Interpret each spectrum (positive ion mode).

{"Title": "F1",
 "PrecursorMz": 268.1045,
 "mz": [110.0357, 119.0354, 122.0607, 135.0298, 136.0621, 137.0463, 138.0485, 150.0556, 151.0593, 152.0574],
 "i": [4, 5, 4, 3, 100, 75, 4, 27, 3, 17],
 "annotation": ["C4H4N3O+", "", "C7H8NO+", "", "C5H6N5+", "C5H5N4O+", "", "C8H8NO2+", "", "C5H6N5O+"]}
Annotation: [M+H]+ of C10H13N5O4; best candidate, uncertain: Adenosine, Nc1ncnc2c1ncn2C1OC(CO)C(O)C1O. RT = 0.4 min.
Possible structures for C10H13N5O4 [M+H]+ (probability): Adenosine, Nc1ncnc2c1ncn2C1OC(CO)C(O)C1O 0.65 | 2'-Deoxyguanosine, N=c1nc(O)c2ncn(C3CC(O)C(CO)O3)c2[nH]1 0.03 | something else 0.32

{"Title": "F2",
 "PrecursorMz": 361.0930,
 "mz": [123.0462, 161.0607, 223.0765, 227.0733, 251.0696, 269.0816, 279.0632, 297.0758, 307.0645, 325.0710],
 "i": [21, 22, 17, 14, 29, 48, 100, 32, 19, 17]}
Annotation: Neutral losses: 2 H2O to 325.0710, CH2O2 + H2O to 297.0758. RT = 0.9 min

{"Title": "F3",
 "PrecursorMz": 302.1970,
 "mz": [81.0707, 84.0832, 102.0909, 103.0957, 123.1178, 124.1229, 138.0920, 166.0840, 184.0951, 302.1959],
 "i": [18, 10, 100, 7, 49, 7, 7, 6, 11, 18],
 "annotation": ["C6H9+", "", "C5H12NO+", "", "C9H15+", "", "C8H12NO+", "", "", "C15H28NO5+ precursor"]}
Annotation: [M+H]+ of C15H27NO5; best candidate, uncertain: CC1(C)CC(OC(=O)CCC(=O)O)CC(C)(C)N1CCO. RT = 0.9 min.
Possible structures for C15H27NO5 [M+H]+ (probability): CC1(C)CC(OC(=O)CCC(=O)O)CC(C)(C)N1CCO 0.63 | CC1(C)CC(O)CC(C)(C)N1CCOC(=O)CCC(=O)O 0.05 | CCON1C(C)(C)CC(OC(=O)CCC(=O)O)CC1(C)C 0.04 | CC(O)N1C(C)(C)CC(OC(=O)CCC(=O)O)CC1(C)C 0.03 | something else 0.25

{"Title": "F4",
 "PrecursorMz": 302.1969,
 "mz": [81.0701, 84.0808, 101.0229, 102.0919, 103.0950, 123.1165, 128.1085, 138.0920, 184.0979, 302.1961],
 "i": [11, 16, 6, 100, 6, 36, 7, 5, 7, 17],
 "annotation": ["C6H9+", "C5H10N+", "C4H5O3+", "C5H12NO+", "", "C9H15+", "C7H14NO+", "C8H12NO+", "C9H14NO3+", "C15H28NO5+ precursor"]}
Annotation: [M+H]+ of C15H27NO5; best candidate, uncertain: CC1(C)CC(OC(=O)CCC(=O)O)CC(C)(C)N1CCO. RT = 1.0 min.
Possible structures for C15H27NO5 [M+H]+ (probability): CC1(C)CC(OC(=O)CCC(=O)O)CC(C)(C)N1CCO 0.64 | CC1(C)CC(O)CC(C)(C)N1CCOC(=O)CCC(=O)O 0.05 | CCON1C(C)(C)CC(OC(=O)CCC(=O)O)CC1(C)C 0.04 | CC(O)N1C(C)(C)CC(OC(=O)CCC(=O)O)CC1(C)C 0.03 | something else 0.24

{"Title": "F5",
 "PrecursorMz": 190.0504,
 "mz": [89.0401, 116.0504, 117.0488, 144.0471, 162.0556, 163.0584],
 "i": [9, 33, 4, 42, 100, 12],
 "annotation": ["C7H5+", "C8H6N+ loss of C2H2O3", "", "", "C9H8NO2+ loss of CO", ""]}
Annotation: Tentatively Kynurenic acid, O=C(O)c1cc(=O)c2ccccc2[nH]1 or a related isomer (C10H7NO3, [M+H]+). Class: Quinolines and derivatives. RT = 1.5 min.
Possible structures for C10H7NO3 [M+H]+ (probability): Kynurenic acid, O=C(O)c1cc(=O)c2ccccc2[nH]1 0.40 | 8-hydroxy-2-quinolinecarboxylic acid, O=C(O)c1ccc2cccc(O)c2n1 0.05 | something else 0.55

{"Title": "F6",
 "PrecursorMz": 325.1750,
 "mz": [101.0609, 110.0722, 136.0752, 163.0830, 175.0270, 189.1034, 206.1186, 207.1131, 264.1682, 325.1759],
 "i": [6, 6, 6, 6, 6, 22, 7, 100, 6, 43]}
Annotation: Low-mass fragments fit 101.0609 C5H9O2+. Ranked ion formulas (unconfirmed): C16H25N2O5+ (score 0.15, explains 94%). RT = 2.4 min

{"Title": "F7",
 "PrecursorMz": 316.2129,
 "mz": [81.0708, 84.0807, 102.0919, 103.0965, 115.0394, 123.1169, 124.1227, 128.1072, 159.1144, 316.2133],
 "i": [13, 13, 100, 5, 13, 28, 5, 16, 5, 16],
 "annotation": ["C6H9+", "C5H10N+", "C5H12NO+", "", "C5H7O3+", "C9H15+", "", "C7H14NO+", "", "C16H30NO5+ precursor"]}
Annotation: C16H30NO5+; most likely C16H29NO5 as [M+H]+. No structure assigned. Class: Fatty Acyls. RT = 2.5 min.
Possible structures for C16H29NO5 [M+H]+ (probability): COC(=O)CCC(=O)OCCN1C(C)(C)CC(O)CC1(C)C 0.11 | CC1(C)CC(OC(=O)CCCC(=O)O)CC(C)(C)N1CCO (in silico) 0.03 | COC(=O)CCC(=O)OC1CC(C)(C)N(CCO)C(C)(C)C1 (in silico) 0.03 | something else 0.83

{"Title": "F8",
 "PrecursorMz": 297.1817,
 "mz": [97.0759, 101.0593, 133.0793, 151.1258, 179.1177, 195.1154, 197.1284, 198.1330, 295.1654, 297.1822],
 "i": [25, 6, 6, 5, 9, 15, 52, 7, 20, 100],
 "annotation": ["C5H9N2+", "C5H9O2+", "", "", "C10H15N2O+", "", "C10H17N2O2+", "", "", "C15H25N2O4+ precursor"]}
Annotation: Best ion formula, uncertain: C15H25N2O4+. RT = 2.6 min

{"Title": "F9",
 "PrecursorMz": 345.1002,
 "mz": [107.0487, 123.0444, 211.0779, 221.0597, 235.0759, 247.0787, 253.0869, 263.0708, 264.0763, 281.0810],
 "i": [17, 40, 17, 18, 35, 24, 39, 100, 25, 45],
 "annotation": ["C7H7O+", "C7H7O2+", "C14H11O2+", "C15H9O2+", "C16H11O2+", "", "C16H13O3+ loss of C2H4O4", "C17H11O3+ loss of CH6O4", "", "C17H13O4+ loss of CH2O2 + H2O"]}
Annotation: C18H17O7+; most likely C18H16O7 as [M+H]+. No structure assigned. RT = 2.9 min

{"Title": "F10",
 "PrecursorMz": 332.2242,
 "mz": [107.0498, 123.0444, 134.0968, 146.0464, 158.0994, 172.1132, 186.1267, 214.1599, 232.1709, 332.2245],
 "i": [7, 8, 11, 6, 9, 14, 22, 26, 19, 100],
 "annotation": ["C7H7O+", "C7H7O2+", "C9H12N+", "", "", "C12H14N+", "", "C15H20N+", "C15H22NO+", "C20H30NO3+ precursor"]}
Annotation: Best ion formula, uncertain: C20H30NO3+. A better scan would help confirm this. RT = 2.9 min

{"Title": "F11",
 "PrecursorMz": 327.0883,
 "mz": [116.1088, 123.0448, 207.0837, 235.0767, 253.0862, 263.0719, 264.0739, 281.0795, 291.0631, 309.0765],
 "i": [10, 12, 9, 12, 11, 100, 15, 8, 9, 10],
 "annotation": ["", "C7H7O2+", "", "C16H11O2+ loss of C2H4O4", "C16H13O3+ loss of C2H2O3", "C17H11O3+ loss of CH2O2 + H2O", "", "", "", "C18H13O5+ loss of H2O"]}
Annotation: C18H15O6+; most likely C18H14O6 as [M+H]+. No structure assigned. RT = 3.0 min

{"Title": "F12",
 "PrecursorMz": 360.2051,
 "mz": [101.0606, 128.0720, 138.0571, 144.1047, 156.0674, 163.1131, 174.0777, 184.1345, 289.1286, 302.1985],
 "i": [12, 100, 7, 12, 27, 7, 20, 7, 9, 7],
 "annotation": ["C5H9O2+", "C6H10NO2+", "", "", "C7H10NO3+", "C11H15O+", "C7H12NO4+", "C10H18NO2+", "C13H21O7+ loss of C4H9N", "C15H28NO5+ loss of C2H2O2"]}
Annotation: C17H30NO7+; most likely C17H29NO7 as [M+H]+. No structure assigned. A better scan would help confirm this. RT = 3.1 min

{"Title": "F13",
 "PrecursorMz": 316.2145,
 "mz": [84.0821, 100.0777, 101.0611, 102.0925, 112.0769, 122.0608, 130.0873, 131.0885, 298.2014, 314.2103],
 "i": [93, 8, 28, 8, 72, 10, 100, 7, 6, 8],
 "annotation": ["C5H10N+", "", "C5H9O2+", "C5H12NO+", "C6H10NO+", "C7H8NO+", "C6H12NO2+", "", "C16H28NO4+ loss of H2O", ""]}
Annotation: Best ion formula, uncertain: C16H30NO5+. RT = 3.2 min

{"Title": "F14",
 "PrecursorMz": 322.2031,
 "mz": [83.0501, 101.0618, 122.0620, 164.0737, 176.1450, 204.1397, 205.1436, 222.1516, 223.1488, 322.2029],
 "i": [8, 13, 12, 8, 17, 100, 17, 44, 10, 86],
 "annotation": ["C5H7O+", "", "", "", "C12H18N+", "C13H18NO+", "", "", "C17H19+ loss of CH9NO4", ""]}
Annotation: Best ion formula, uncertain: C18H28NO4+. RT = 3.2 min.
Possible structures for C18H27NO4 [M+H]+ (probability): CCCCCCC1=CC(=NOC(=O)CCCOC)C(C)=CC1=O 0.12 | something else 0.88

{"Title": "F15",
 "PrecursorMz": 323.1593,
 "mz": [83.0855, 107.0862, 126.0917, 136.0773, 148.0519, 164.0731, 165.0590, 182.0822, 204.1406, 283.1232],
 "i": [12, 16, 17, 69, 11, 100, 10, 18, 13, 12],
 "annotation": ["C6H11+", "C8H11+", "C7H12NO+", "C8H10NO+", "", "", "", "C9H12NO3+", "C13H18NO+", ""]}
Annotation: Composition C16H23N2O5+; not identified further. A better scan would help confirm this. RT = 3.3 min

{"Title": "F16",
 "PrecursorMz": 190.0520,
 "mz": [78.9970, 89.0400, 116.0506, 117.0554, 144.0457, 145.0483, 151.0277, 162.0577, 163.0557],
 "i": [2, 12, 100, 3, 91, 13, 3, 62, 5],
 "annotation": ["", "C7H5+", "C8H6N+ loss of C2H2O3", "", "C9H6NO+ loss of CH2O2", "", "", "", ""]}
Annotation: Tentatively Kynurenic acid, O=C(O)c1cc(=O)c2ccccc2[nH]1 or a related isomer (C10H7NO3, [M+H]+). Class: Quinolines and derivatives. RT = 3.4 min.
Possible structures for C10H7NO3 [M+H]+ (probability): Kynurenic acid, O=C(O)c1cc(=O)c2ccccc2[nH]1 0.48 | 8-hydroxy-2-quinolinecarboxylic acid, O=C(O)c1ccc2cccc(O)c2n1 0.05 | something else 0.47

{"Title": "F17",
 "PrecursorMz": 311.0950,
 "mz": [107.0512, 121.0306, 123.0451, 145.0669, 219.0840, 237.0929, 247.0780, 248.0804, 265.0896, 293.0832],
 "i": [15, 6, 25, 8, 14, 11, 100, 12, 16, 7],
 "annotation": ["", "", "C7H7O2+", "", "", "C16H13O2+ loss of C2H2O3", "C17H11O2+ loss of CH2O2 + H2O", "", "", "C18H13O4+ loss of H2O"]}
Annotation: Best ion formula, uncertain: C18H15O5+. Another ion of the same compound would help confirm this. RT = 3.5 min

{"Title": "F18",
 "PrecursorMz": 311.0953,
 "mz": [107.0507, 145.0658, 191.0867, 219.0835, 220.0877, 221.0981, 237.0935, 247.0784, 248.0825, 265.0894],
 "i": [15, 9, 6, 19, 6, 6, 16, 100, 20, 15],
 "annotation": ["C7H7O+", "C10H9O+", "C15H11+", "", "", "C16H13O+ loss of C2H2O4", "C16H13O2+ loss of C2H2O3", "C17H11O2+ loss of CH2O2 + H2O", "", ""]}
Annotation: C18H15O5+; most likely C18H14O5 as [M+H]+. No structure assigned. RT = 3.5 min

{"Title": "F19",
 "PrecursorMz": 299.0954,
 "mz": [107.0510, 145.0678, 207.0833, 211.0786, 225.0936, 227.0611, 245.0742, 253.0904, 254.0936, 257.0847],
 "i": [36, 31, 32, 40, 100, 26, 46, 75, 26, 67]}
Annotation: Neutral losses: C2H2O to 257.0847, CH2O2 to 253.0904, C2H2O3 to 225.0936. RT = 3.6 min

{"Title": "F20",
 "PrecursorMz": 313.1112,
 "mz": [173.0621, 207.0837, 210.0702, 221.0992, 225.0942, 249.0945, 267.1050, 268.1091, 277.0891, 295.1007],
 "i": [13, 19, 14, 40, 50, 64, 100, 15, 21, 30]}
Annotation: Neutral losses: H2O to 295.1007, 2 H2O to 277.0891, CH2O2 to 267.1050, CH2O2 + H2O to 249.0945. RT = 3.7 min

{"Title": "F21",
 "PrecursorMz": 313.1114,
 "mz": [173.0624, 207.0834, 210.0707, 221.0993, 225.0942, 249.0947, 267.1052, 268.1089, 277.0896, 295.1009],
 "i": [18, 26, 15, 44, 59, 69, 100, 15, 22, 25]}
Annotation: Neutral losses: H2O to 295.1009, 2 H2O to 277.0896, CH2O2 to 267.1052, CH2O2 + H2O to 249.0947. RT = 3.7 min

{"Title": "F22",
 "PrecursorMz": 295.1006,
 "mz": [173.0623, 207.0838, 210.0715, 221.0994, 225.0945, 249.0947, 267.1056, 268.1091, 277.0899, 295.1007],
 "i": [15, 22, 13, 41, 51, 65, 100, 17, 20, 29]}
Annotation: Neutral losses: H2O to 277.0899, CO to 267.1056, CH2O2 to 249.0947, C2H2O3 to 221.0994. Ranked ion formulas (unconfirmed): C15H19O4S+ (score 0.47, explains 81%). RT = 3.7 min

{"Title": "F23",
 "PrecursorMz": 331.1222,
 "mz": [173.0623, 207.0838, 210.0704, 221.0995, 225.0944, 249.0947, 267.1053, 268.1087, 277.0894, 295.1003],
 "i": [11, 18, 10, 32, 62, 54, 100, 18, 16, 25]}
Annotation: Neutral losses: 2 H2O to 295.1003, 3 H2O to 277.0894, CH2O2 + H2O to 267.1053. Ranked ion formulas (unconfirmed): C16H19N4O2S+ (score 0.14, explains 97%). RT = 3.7 min

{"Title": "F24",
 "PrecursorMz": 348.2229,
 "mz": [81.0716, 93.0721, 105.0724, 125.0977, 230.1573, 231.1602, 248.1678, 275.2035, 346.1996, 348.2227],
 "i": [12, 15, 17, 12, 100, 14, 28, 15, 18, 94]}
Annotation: Low-mass fragments fit 125.0977 C8H13O+. RT = 3.9 min

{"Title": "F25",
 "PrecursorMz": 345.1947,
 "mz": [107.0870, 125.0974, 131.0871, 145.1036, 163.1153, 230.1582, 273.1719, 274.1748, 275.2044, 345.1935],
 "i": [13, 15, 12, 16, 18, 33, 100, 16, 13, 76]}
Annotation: Low-mass fragments fit 131.0871 C10H11+, 125.0974 C8H13O+, 107.0870 C8H11+. RT = 3.9 min

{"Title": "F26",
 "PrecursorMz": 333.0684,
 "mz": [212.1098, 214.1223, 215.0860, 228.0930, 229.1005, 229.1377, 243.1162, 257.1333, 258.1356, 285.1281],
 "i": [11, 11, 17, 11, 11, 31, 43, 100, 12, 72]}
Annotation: Reads as metal adduct ion. RT = 3.9 min

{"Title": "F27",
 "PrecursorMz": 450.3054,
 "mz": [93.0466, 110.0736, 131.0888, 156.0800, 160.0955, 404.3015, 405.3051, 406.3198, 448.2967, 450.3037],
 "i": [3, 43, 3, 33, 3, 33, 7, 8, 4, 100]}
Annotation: Neutral losses: CH2O2 to 404.3015. RT = 4.2 min

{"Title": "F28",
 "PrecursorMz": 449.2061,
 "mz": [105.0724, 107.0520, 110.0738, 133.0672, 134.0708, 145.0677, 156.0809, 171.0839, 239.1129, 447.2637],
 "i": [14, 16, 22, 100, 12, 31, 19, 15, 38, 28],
 "annotation": ["C5H10FO+", "C4H8FO2+", "", "C6H10FO2+", "", "C7H10FO2+", "C11H10N+", "C6H13F2O3+", "", ""]}
Annotation: Best ion formula, uncertain: C24H28F3N2O3+. RT = 4.4 min

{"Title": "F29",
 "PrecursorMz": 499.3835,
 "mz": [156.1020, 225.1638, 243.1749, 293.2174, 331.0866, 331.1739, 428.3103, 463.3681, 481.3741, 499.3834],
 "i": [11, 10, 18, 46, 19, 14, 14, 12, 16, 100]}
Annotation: Neutral losses: H2O to 481.3741. RT = 4.6 min

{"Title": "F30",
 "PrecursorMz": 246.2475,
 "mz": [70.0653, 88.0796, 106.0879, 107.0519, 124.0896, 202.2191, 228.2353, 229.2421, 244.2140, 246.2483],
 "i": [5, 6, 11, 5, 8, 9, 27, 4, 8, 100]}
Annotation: Unknown. RT = 4.6 min

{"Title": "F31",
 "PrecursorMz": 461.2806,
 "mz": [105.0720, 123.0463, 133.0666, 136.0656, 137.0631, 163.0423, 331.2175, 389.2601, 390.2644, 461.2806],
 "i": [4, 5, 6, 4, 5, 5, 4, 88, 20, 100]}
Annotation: Ranked ion formulas (unconfirmed): C21H41N4O5S+ (score 0.22, explains 80%). RT = 4.7 min

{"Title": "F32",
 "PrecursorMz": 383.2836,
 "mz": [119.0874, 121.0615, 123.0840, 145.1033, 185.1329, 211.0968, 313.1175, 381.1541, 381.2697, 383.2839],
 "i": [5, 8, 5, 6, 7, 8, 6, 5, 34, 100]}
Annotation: Best ion formula, uncertain: C22H39O5+. A better scan would help confirm this. RT = 5.0 min

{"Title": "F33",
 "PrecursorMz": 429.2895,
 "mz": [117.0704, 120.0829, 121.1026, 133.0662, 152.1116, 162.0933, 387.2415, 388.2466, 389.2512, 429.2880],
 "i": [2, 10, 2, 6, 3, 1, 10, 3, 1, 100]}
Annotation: Neutral losses: C3H6 to 387.2415. Low-mass fragments fit 121.1026 C9H13+, 117.0704 C9H9+. RT = 5.6 min

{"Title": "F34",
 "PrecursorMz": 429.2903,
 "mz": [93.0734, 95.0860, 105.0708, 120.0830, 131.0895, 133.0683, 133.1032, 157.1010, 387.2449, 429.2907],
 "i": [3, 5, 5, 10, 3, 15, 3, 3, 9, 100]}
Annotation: Neutral losses: C3H6 to 387.2449. Low-mass fragments fit 105.0708 C8H9+, 95.0860 C7H11+. RT = 5.6 min

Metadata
Source: Ceratotherium simum simum
Instrument: maXis
Preparation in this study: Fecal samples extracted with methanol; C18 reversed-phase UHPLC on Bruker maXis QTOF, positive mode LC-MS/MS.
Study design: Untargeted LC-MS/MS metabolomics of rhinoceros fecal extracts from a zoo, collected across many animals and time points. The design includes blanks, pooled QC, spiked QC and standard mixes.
Material: feces
Method: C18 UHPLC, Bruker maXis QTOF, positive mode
Extract: methanol
Dataset: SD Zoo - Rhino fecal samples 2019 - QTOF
Keywords: rhino, transition, fecal metabolome
